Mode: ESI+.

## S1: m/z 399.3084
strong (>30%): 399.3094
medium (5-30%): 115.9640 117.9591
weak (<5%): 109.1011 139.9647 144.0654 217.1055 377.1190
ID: Ion formula C21H44NaO5+; adduct and structure open. Another ion of the same compound would help confirm this. RT = 14.4 min

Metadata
Sample origin: Piper
Acquired on: Orbitrap ID-X
Preparation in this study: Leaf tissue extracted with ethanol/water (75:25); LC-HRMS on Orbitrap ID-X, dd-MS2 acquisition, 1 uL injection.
Material: leaf
Extract: ethanol/water 75:25
Method: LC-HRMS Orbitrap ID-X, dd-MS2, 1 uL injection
Title: Piper Plants LC-HRMS Screening
Tags: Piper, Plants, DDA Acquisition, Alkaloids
